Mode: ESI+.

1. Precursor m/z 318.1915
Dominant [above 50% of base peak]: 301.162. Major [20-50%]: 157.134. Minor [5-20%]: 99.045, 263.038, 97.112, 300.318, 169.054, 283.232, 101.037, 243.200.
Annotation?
Composition C15H28NO6+; not identified further. A better scan would help confirm this. It comes off at 5.3 min.

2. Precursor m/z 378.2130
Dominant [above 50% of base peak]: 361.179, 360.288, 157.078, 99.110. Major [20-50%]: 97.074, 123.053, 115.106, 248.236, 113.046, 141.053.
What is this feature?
Formula: undetermined. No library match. It comes off at 5.3 min.

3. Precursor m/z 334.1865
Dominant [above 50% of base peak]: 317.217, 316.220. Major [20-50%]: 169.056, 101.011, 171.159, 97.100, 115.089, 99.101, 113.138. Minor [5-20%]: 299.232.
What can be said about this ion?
Composition C15H28NO7+; not identified further. A better scan would help confirm this. Some main peaks are unassigned, so the spectrum may be mixed. It comes off at 5.3 min.

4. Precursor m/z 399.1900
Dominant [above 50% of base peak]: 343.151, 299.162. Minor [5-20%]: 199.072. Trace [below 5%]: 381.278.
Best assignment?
Tentative composition C22H27N2O5+. A better scan would help confirm this. It comes off at 5.4 min.

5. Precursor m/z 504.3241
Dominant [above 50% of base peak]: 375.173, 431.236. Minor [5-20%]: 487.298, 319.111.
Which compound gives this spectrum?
Tentative composition C29H47NO4P+. (p = 0.59). It comes off at 5.4 min.
Chance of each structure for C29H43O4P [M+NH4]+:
CC(C)(C)c1cc2c(c(C(C)(C)C)c1)OP(=O)(O)Oc1c(cc(C(C)(C)C)cc1C(C)(C)C)C2 (0.47)
none of these (0.53)
Peak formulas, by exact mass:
m/z 487.298 C29H44O4P+ loss of NH3
m/z 431.236 C25H36O4P+ loss of C4H11N
m/z 375.173 C21H28O4P+ loss of C8H19N
m/z 319.111 C17H20O4P+ loss of C12H27N

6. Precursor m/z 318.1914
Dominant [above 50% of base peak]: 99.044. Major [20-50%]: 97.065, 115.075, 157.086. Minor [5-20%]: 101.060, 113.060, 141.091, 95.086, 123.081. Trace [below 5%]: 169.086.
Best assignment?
Ion C15H28NO6+, likely [M+NH4]+ of C15H24O6; structure open. (p = 0.88). It comes off at 5.5 min.
Chance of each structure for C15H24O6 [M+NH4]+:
CC=COC1C(C2COC(C)(C)O2)OC2OC(C)(C)OC21 (0.11)
none of these (0.89)
Peak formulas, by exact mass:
m/z 169.086 C9H13O3+ loss of C6H15NO3
m/z 157.086 C8H13O3+ loss of C7H15NO3
m/z 141.091 C8H13O2+ loss of C7H15NO4
m/z 123.081 C8H11O+ loss of C7H17NO5
m/z 115.075 C6H11O2+
m/z 113.060 C6H9O2+
m/z 101.060 C5H9O2+
m/z 99.044 C5H7O2+
m/z 97.065 C6H9O+
m/z 95.086 C7H11+

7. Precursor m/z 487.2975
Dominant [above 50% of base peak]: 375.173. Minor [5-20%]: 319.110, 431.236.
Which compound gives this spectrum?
[M+H]+ of C29H43O4P; best candidate, uncertain: CC(C)(C)c1cc2c(c(C(C)(C)C)c1)OP(=O)(O)Oc1c(cc(C(C)(C)C)cc1C(C)(C)C)C2. Likely class: Organic phosphoric acids and derivatives. (p = 0.54). It comes off at 5.6 min.
Chance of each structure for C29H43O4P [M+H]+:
CC(C)(C)c1cc2c(c(C(C)(C)C)c1)OP(=O)(O)Oc1c(cc(C(C)(C)C)cc1C(C)(C)C)C2 (0.54)
CC(C)(C)c1ccc2c(C(C)(C)C)c1Cc1c(C(C)(C)C)ccc(c1C(C)(C)C)OP(=O)(O)O2 (0.04)
COP1(=O)Oc2c(cc(C(C)(C)C)cc2C(C)(C)C)-c2cc(C(C)(C)C)cc(C(C)(C)C)c2O1 (0.04)
CC(C)(C)c1cc2c(c(C(C)(C)C)c1)Cc1c(cc(C(C)(C)C)cc1C(C)(C)C)OP(=O)(O)O2 (0.04)
none of these (0.34)
Peak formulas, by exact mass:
m/z 431.236 C25H36O4P+ loss of C4H8
m/z 375.173 C21H28O4P+ loss of C8H16
m/z 319.110 C17H20O4P+ loss of C12H24

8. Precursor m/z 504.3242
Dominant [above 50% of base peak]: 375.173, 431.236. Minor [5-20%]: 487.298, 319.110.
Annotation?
Tentative composition C29H47NO4P+. (p = 0.59). It comes off at 5.6 min.
Chance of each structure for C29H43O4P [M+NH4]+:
CC(C)(C)c1cc2c(c(C(C)(C)C)c1)OP(=O)(O)Oc1c(cc(C(C)(C)C)cc1C(C)(C)C)C2 (0.47)
none of these (0.53)
Peak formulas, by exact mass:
m/z 487.298 C29H44O4P+ loss of NH3
m/z 431.236 C25H36O4P+ loss of C4H11N
m/z 375.173 C21H28O4P+ loss of C8H19N
m/z 319.110 C17H20O4P+ loss of C12H27N

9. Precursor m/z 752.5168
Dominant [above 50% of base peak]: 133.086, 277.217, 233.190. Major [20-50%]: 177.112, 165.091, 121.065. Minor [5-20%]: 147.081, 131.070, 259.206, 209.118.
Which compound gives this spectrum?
[M+NH4]+ of C38H70O13; a weak lead is CC(C)(C)CC(C)(C)c1ccc(OCCOCCOCCOCCOCCOCCOCCOCCOCCOCCOCCOCCO)cc1 or something close to it. (p = 0.51). It comes off at 5.6 min.
Chance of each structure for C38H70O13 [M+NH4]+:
CC(C)(C)CC(C)(C)c1ccc(OCCOCCOCCOCCOCCOCCOCCOCCOCCOCCOCCOCCO)cc1 (0.42)
CCCCCCCCc1ccc(OCCOCCOCCOCCOCCOCCOCCOCCOCCOCCOCCOCCO)cc1 (0.17)
none of these (0.41)
Peak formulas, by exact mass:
m/z 277.217 C18H29O2+
m/z 259.206 C18H27O+
m/z 233.190 C16H25O+
m/z 209.118 C12H17O3+
m/z 177.112 C8H17O4+
m/z 165.091 C10H13O2+
m/z 147.081 C10H11O+
m/z 133.086 C6H13O3+
m/z 131.070 C6H11O3+
m/z 121.065 C8H9O+

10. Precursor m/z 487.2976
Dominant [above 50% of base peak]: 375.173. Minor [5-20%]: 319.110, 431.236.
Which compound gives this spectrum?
[M+H]+ of C29H43O4P; best candidate, uncertain: CC(C)(C)c1cc2c(c(C(C)(C)C)c1)OP(=O)(O)Oc1c(cc(C(C)(C)C)cc1C(C)(C)C)C2. Likely class: Organic phosphoric acids and derivatives. (p = 0.54). It comes off at 5.7 min.
Chance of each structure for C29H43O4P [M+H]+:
CC(C)(C)c1cc2c(c(C(C)(C)C)c1)OP(=O)(O)Oc1c(cc(C(C)(C)C)cc1C(C)(C)C)C2 (0.54)
CC(C)(C)c1ccc2c(C(C)(C)C)c1Cc1c(C(C)(C)C)ccc(c1C(C)(C)C)OP(=O)(O)O2 (0.04)
COP1(=O)Oc2c(cc(C(C)(C)C)cc2C(C)(C)C)-c2cc(C(C)(C)C)cc(C(C)(C)C)c2O1 (0.04)
CC(C)(C)c1cc2c(c(C(C)(C)C)c1)Cc1c(cc(C(C)(C)C)cc1C(C)(C)C)OP(=O)(O)O2 (0.04)
none of these (0.34)
Peak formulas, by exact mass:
m/z 431.236 C25H36O4P+ loss of C4H8
m/z 375.173 C21H28O4P+ loss of C8H16
m/z 319.110 C17H20O4P+ loss of C12H24

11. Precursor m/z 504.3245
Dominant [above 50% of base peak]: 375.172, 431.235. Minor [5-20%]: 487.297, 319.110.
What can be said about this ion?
Tentative composition C29H47NO4P+. (p = 0.59). It comes off at 5.7 min.
Chance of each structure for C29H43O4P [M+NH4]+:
CC(C)(C)c1cc2c(c(C(C)(C)C)c1)OP(=O)(O)Oc1c(cc(C(C)(C)C)cc1C(C)(C)C)C2 (0.47)
none of these (0.53)
Peak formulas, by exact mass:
m/z 487.297 C29H44O4P+ loss of NH3
m/z 431.235 C25H36O4P+ loss of C4H11N
m/z 375.172 C21H28O4P+ loss of C8H19N
m/z 319.110 C17H20O4P+ loss of C12H27N

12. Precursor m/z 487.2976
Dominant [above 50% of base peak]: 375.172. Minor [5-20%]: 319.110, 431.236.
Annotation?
[M+H]+ of C29H43O4P; best candidate, uncertain: CC(C)(C)c1cc2c(c(C(C)(C)C)c1)OP(=O)(O)Oc1c(cc(C(C)(C)C)cc1C(C)(C)C)C2. Likely class: Organic phosphoric acids and derivatives. (p = 0.54). It comes off at 5.9 min.
Chance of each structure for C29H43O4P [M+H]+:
CC(C)(C)c1cc2c(c(C(C)(C)C)c1)OP(=O)(O)Oc1c(cc(C(C)(C)C)cc1C(C)(C)C)C2 (0.54)
CC(C)(C)c1ccc2c(C(C)(C)C)c1Cc1c(C(C)(C)C)ccc(c1C(C)(C)C)OP(=O)(O)O2 (0.04)
COP1(=O)Oc2c(cc(C(C)(C)C)cc2C(C)(C)C)-c2cc(C(C)(C)C)cc(C(C)(C)C)c2O1 (0.04)
CC(C)(C)c1cc2c(c(C(C)(C)C)c1)Cc1c(cc(C(C)(C)C)cc1C(C)(C)C)OP(=O)(O)O2 (0.04)
none of these (0.34)
Peak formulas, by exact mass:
m/z 431.236 C25H36O4P+ loss of C4H8
m/z 375.172 C21H28O4P+ loss of C8H16
m/z 319.110 C17H20O4P+ loss of C12H24

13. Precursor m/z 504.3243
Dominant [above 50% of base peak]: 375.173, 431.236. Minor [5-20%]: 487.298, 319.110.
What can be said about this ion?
Tentative composition C29H47NO4P+. (p = 0.59). It comes off at 5.9 min.
Chance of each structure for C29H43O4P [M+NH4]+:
CC(C)(C)c1cc2c(c(C(C)(C)C)c1)OP(=O)(O)Oc1c(cc(C(C)(C)C)cc1C(C)(C)C)C2 (0.47)
none of these (0.53)
Peak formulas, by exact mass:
m/z 487.298 C29H44O4P+ loss of NH3
m/z 431.236 C25H36O4P+ loss of C4H11N
m/z 375.173 C21H28O4P+ loss of C8H19N
m/z 319.110 C17H20O4P+ loss of C12H27N

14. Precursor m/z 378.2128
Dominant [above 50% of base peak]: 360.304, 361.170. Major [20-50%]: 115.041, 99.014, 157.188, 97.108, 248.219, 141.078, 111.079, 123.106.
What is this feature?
Formula: undetermined. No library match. It comes off at 6.0 min.

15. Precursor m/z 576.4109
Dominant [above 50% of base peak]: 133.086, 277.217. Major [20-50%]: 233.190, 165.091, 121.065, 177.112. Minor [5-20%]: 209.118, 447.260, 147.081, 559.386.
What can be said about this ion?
[M+NH4]+ of C30H54O9; best candidate, uncertain: Anapoe-X-114, CC(C)(C)CC(C)(C)c1ccc(OCCOCCOCCOCCOCCOCCOCCOCCO)cc1. Likely class: Benzene and substituted derivatives. (p = 0.61). It comes off at 6.0 min.
Chance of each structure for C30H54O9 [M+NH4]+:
Anapoe-X-114, CC(C)(C)CC(C)(C)c1ccc(OCCOCCOCCOCCOCCOCCOCCOCCO)cc1 (0.61)
none of these (0.39)
Peak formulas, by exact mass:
m/z 559.386 C30H55O9+ loss of NH3
m/z 447.260 C22H39O9+ loss of C8H19N
m/z 277.217 C18H29O2+
m/z 233.190 C16H25O+
m/z 209.118 C12H17O3+
m/z 177.112 C8H17O4+
m/z 165.091 C10H13O2+
m/z 147.081 C10H11O+
m/z 133.086 C6H13O3+
m/z 121.065 C8H9O+

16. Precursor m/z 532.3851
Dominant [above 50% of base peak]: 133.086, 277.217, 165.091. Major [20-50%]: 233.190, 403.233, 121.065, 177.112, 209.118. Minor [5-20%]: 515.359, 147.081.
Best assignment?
Likely CC(C)(C)CC(C)(C)c1ccc(OCCOCCOCCOCCOCCOCCOCCO)cc1 (C28H50O8, [M+NH4]+). Likely class: Benzene and substituted derivatives. (p = 0.74). It comes off at 6.0 min.
Chance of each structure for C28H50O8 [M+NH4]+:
CC(C)(C)CC(C)(C)c1ccc(OCCOCCOCCOCCOCCOCCOCCO)cc1 (0.74)
none of these (0.26)
Peak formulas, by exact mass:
m/z 515.359 C28H51O8+ loss of NH3
m/z 403.233 C20H35O8+ loss of C8H19N
m/z 277.217 C18H29O2+
m/z 233.190 C16H25O+
m/z 209.118 C12H17O3+
m/z 165.091 C10H13O2+
m/z 147.081 C10H11O+
m/z 121.065 C8H9O+

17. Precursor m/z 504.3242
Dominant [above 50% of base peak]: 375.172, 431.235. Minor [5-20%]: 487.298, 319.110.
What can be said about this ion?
Tentative composition C29H47NO4P+. (p = 0.59). It comes off at 6.1 min.
Chance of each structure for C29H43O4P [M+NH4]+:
CC(C)(C)c1cc2c(c(C(C)(C)C)c1)OP(=O)(O)Oc1c(cc(C(C)(C)C)cc1C(C)(C)C)C2 (0.47)
none of these (0.53)
Peak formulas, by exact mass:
m/z 487.298 C29H44O4P+ loss of NH3
m/z 431.235 C25H36O4P+ loss of C4H11N
m/z 375.172 C21H28O4P+ loss of C8H19N
m/z 319.110 C17H20O4P+ loss of C12H27N

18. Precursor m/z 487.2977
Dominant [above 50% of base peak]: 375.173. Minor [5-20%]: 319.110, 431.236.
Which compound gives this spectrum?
[M+H]+ of C29H43O4P; best candidate, uncertain: CC(C)(C)c1cc2c(c(C(C)(C)C)c1)OP(=O)(O)Oc1c(cc(C(C)(C)C)cc1C(C)(C)C)C2. Likely class: Organic phosphoric acids and derivatives. (p = 0.54). It comes off at 6.2 min.
Chance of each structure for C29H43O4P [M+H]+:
CC(C)(C)c1cc2c(c(C(C)(C)C)c1)OP(=O)(O)Oc1c(cc(C(C)(C)C)cc1C(C)(C)C)C2 (0.54)
CC(C)(C)c1ccc2c(C(C)(C)C)c1Cc1c(C(C)(C)C)ccc(c1C(C)(C)C)OP(=O)(O)O2 (0.04)
COP1(=O)Oc2c(cc(C(C)(C)C)cc2C(C)(C)C)-c2cc(C(C)(C)C)cc(C(C)(C)C)c2O1 (0.04)
CC(C)(C)c1cc2c(c(C(C)(C)C)c1)Cc1c(cc(C(C)(C)C)cc1C(C)(C)C)OP(=O)(O)O2 (0.04)
none of these (0.34)
Peak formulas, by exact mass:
m/z 431.236 C25H36O4P+ loss of C4H8
m/z 375.173 C21H28O4P+ loss of C8H16
m/z 319.110 C17H20O4P+ loss of C12H24

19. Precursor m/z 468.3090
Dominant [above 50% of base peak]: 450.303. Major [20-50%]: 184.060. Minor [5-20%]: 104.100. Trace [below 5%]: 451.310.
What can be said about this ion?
Tentative composition C22H47NO7P+. It comes off at 6.2 min.

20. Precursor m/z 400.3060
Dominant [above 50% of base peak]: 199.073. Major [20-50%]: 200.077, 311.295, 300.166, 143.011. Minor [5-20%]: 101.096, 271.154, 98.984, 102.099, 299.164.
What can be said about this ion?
Tentative composition C22H42NO5+. A better scan would help confirm this. Some main peaks are unassigned, so the spectrum may be mixed. It comes off at 6.3 min.

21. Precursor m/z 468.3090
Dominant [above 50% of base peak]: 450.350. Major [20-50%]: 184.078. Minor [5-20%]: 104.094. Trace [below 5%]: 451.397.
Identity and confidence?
Composition C22H47NO7P+; not identified further. A better scan would help confirm this. Some main peaks are unassigned, so the spectrum may be mixed. It comes off at 6.3 min.

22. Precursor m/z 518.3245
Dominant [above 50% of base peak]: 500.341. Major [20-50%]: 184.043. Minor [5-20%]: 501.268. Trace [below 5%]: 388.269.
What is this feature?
Composition C26H49NO7P+; not identified further. A better scan would help confirm this. Some main peaks are unassigned, so the spectrum may be mixed. It comes off at 6.4 min.

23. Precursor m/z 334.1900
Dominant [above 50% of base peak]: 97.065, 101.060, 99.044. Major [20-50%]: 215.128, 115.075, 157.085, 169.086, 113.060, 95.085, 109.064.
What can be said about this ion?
Low-mass fragments fit 113.060 C6H9O2+, 101.060 C5H9O2+, 99.044 C5H7O2+, 95.085 C7H11+. Formula: undetermined. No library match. It comes off at 6.4 min.

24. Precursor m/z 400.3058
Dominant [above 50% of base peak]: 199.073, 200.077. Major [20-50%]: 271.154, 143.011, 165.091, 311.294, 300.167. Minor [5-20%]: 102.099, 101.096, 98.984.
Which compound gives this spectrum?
Tentative composition C22H42NO5+. A better scan would help confirm this. It comes off at 6.4 min.

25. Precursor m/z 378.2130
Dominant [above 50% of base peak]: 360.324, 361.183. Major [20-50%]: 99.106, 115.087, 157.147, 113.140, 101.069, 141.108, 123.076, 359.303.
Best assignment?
Tentative composition C18H28N5O4+. It comes off at 6.4 min.

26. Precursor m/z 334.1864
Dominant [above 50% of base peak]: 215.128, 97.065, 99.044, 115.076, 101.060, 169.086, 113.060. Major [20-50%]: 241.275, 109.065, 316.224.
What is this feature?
Ion C15H28NO7+, likely [M+NH4]+ of C15H24O7; structure open. A better scan would help confirm this. (p = 0.75). It comes off at 6.5 min.
Peak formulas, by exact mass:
m/z 215.128 C11H19O4+ loss of C4H9NO3
m/z 169.086 C9H13O3+ loss of C6H15NO4
m/z 115.076 C6H11O2+
m/z 113.060 C6H9O2+
m/z 109.065 C7H9O+
m/z 101.060 C5H9O2+
m/z 99.044 C5H7O2+
m/z 97.065 C6H9O+

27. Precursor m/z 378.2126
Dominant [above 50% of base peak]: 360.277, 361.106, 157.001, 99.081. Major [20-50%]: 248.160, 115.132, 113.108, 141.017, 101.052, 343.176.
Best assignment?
Mass differences fit H2O + NH3 to 343.176. Low-mass fragments fit 99.081 C6H11O+. Formula: undetermined. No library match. It comes off at 6.6 min.

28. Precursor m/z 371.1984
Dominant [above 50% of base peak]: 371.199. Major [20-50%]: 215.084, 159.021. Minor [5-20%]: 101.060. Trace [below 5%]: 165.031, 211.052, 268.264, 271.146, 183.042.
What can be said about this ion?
Likely metal adduct ion. (p = 0.51). It comes off at 6.6 min.

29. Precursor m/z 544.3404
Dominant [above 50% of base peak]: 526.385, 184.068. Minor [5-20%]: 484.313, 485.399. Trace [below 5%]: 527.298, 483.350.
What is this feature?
Composition C28H51NO7P+; not identified further. A better scan would help confirm this. Some main peaks are unassigned, so the spectrum may be mixed. It comes off at 6.6 min.

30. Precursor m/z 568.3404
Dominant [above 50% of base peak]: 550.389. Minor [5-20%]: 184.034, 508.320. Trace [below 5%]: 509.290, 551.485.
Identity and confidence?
Composition C30H51NO7P+; not identified further. A better scan would help confirm this. Some main peaks are unassigned, so the spectrum may be mixed. It comes off at 6.7 min.

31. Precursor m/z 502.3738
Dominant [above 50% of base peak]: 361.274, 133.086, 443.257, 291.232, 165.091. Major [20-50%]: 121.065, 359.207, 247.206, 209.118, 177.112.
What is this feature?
Composition C27H52NO7+; not identified further. (p = 0.95). It comes off at 6.8 min.
Peak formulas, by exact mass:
m/z 359.207 C18H31O7+ loss of C9H21N
m/z 247.206 C17H27O+
m/z 209.118 C12H17O3+
m/z 165.091 C10H13O2+
m/z 121.065 C8H9O+

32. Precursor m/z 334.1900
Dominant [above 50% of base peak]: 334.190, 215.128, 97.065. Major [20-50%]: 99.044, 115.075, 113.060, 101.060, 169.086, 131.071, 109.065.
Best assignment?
Low-mass fragments fit 131.071 C6H11O3+, 109.065 C7H9O+, 101.060 C5H9O2+, 99.044 C5H7O2+. Formula: undetermined. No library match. It comes off at 6.8 min.

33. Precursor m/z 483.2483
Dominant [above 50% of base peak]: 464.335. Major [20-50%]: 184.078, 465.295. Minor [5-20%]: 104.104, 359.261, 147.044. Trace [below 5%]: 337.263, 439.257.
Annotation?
Tentative composition C23H41NaO7P+. Another ion of the same compound would help confirm this. Some main peaks are unassigned, so the spectrum may be mixed. It comes off at 6.9 min.

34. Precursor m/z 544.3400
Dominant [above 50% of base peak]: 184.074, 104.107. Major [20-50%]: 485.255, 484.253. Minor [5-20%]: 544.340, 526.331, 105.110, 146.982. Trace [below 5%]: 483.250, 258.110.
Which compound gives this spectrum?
Likely the lipid LPC 20:4 (C28H50NO7P, [M+H]+). (p = 0.75). It comes off at 6.9 min.
Peak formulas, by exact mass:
m/z 544.340 C28H51NO7P+ precursor
m/z 526.331 C28H49NO6P+ loss of H2O
m/z 184.074 C5H15NO4P+
m/z 104.107 C5H14NO+

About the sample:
Instrument: LTQ Velos ETD
Run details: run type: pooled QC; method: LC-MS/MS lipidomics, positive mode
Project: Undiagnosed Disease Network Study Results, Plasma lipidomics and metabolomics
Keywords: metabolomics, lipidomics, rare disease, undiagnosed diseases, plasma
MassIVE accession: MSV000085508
